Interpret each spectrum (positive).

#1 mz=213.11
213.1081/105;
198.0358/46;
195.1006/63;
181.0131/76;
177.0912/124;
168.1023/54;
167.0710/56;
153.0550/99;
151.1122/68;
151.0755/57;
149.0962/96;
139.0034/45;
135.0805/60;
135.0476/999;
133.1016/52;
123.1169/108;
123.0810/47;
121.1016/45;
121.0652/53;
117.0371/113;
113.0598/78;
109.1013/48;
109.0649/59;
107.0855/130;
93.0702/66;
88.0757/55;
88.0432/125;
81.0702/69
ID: Fragments with one fitting formula: 168.1023 C9H14NO2+, 167.0710 C9H11O3+, 153.0550 C8H9O3+, 88.0757 C4H10NO+. No formula scored well. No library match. Elutes at 2.7 min.

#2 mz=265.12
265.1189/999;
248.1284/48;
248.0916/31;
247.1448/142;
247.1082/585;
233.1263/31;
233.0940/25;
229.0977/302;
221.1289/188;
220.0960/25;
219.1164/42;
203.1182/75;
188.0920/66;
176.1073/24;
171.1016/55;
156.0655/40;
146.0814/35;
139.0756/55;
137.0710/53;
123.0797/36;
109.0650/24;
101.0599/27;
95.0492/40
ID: Fragments with one fitting formula: 171.1016 C9H15O3+, 156.0655 C7H10NO3+, 146.0814 C6H12NO3+, 139.0756 C8H11O2+, 137.0710 C7H9N2O+, 95.0492 C6H7O+. No formula scored well. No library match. Elutes at 2.8 min.

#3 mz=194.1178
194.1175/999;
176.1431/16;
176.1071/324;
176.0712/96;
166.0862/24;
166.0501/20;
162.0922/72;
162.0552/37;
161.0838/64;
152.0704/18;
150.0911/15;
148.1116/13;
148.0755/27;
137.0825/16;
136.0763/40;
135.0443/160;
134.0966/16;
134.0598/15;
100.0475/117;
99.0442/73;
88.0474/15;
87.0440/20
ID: Fragments with one fitting formula: 152.0704 C8H10NO2+, 148.0755 C9H10NO+, 136.0763 C8H10NO+, 99.0442 C5H7O2+, 87.0440 C4H7O2+. No formula scored well. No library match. Elutes at 2.7 min.

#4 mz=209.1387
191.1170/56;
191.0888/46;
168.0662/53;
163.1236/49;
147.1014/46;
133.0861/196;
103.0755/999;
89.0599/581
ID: Fragments with one fitting formula: 133.0861 C6H13O3+, 103.0755 C5H11O2+, 89.0599 C4H9O2+. No formula scored well. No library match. Elutes at 2.7 min.

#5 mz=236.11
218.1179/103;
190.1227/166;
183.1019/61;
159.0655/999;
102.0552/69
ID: No formula scored well. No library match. Elutes at 2.8 min.

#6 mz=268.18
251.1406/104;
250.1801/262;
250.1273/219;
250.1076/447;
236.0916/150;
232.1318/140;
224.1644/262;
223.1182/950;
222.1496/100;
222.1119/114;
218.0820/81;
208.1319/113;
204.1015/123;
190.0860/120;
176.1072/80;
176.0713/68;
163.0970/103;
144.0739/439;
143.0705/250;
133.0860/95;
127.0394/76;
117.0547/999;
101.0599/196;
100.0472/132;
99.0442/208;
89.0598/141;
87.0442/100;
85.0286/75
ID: Fragments with one fitting formula: 89.0598 C4H9O2+. No formula scored well. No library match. Elutes at 2.7 min.

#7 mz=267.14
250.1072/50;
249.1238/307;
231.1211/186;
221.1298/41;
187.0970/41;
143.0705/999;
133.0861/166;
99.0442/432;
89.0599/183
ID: Fragments with one fitting formula: 99.0442 C5H7O2+, 89.0599 C4H9O2+. No formula scored well. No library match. Elutes at 2.7 min.

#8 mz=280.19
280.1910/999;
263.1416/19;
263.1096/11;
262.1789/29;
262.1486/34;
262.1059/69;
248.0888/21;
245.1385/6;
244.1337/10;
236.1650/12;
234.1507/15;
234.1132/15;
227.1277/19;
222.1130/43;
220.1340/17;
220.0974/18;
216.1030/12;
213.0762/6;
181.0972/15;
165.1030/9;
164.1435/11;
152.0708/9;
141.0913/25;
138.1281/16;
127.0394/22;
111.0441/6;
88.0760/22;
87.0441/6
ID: Fragments with one fitting formula: 164.1435 C11H18N+, 152.0708 C8H10NO2+, 141.0913 C8H13O2+, 138.1281 C9H16N+, 127.0394 C6H7O3+, 111.0441 C6H7O2+, 88.0760 C4H10NO+, 87.0441 C4H7O2+. No formula scored well. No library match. Elutes at 2.7 min.

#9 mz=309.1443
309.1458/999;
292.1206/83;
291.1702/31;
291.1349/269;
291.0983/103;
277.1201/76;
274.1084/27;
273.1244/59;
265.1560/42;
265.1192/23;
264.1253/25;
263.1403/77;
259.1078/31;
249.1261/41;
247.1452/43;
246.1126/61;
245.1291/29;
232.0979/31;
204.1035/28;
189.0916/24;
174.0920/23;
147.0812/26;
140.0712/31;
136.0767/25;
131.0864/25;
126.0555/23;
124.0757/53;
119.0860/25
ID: Fragments with one fitting formula: 140.0712 C7H10NO2+, 126.0555 C6H8NO2+, 124.0757 C7H10NO+, 119.0860 C9H11+. No formula scored well. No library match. Elutes at 2.7 min.

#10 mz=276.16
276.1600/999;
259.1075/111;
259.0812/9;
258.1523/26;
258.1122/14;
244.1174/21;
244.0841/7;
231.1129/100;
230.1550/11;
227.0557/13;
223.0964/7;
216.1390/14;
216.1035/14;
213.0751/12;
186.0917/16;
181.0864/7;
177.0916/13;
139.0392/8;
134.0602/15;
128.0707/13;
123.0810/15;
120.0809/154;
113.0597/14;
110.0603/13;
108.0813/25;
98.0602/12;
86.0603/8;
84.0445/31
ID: Fragments with one fitting formula: 128.0707 C6H10NO2+, 123.0810 C8H11O+, 120.0809 C8H10N+, 113.0597 C6H9O2+, 110.0603 C6H8NO+, 108.0813 C7H10N+, 98.0602 C5H8NO+, 86.0603 C4H8NO+, 84.0445 C4H6NO+. No formula scored well. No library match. Elutes at 2.7 min.

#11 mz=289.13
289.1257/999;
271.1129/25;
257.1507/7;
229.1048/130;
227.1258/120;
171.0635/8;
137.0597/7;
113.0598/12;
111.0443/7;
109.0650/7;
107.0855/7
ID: Fragments with one fitting formula: 113.0598 C6H9O2+, 111.0443 C6H7O2+, 109.0650 C7H9O+, 107.0855 C8H11+. No formula scored well. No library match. Elutes at 2.7 min.

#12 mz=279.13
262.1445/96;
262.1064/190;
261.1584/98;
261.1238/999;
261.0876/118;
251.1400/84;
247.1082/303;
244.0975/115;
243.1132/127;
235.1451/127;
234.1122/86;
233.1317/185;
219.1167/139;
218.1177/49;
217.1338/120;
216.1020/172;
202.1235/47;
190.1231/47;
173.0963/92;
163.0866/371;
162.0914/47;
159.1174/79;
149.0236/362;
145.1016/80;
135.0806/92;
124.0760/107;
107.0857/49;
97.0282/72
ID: Fragments with one fitting formula: 135.0806 C9H11O+, 124.0760 C7H10NO+, 97.0282 C5H5O2+. No formula scored well. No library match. Elutes at 2.7 min.

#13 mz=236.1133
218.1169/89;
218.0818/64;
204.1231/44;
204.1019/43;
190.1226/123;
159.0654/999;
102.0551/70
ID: Fragments with one fitting formula: 159.0654 C7H11O4+, 102.0551 C4H8NO2+. No formula scored well. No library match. Elutes at 2.6 min.

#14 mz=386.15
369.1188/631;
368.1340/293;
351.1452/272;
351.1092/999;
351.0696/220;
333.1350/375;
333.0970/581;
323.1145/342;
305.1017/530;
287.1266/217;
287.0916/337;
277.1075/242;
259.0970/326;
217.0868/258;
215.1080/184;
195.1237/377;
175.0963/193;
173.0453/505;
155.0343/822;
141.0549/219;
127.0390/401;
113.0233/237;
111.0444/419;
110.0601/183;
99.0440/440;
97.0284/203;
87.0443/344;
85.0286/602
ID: Fragments with one fitting formula: 173.0453 C7H9O5+, 155.0343 C7H7O4+, 141.0549 C7H9O3+, 127.0390 C6H7O3+, 113.0233 C5H5O3+, 111.0444 C6H7O2+, 110.0601 C6H8NO+, 99.0440 C5H7O2+, 97.0284 C5H5O2+, 87.0443 C4H7O2+, 85.0286 C4H5O2+. No formula scored well. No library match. Elutes at 2.7 min.

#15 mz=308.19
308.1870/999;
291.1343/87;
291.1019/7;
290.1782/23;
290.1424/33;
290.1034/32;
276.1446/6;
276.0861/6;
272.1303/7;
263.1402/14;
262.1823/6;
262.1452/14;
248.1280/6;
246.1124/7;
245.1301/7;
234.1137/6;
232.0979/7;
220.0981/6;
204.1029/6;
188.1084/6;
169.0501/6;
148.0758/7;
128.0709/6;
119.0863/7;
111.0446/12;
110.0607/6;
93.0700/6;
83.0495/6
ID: Fragments with one fitting formula: 119.0863 C9H11+, 93.0700 C7H9+, 83.0495 C5H7O+. No formula scored well. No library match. Elutes at 2.7 min.

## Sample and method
Source given for the study: environmental samples
Instrument: Q Exactive
This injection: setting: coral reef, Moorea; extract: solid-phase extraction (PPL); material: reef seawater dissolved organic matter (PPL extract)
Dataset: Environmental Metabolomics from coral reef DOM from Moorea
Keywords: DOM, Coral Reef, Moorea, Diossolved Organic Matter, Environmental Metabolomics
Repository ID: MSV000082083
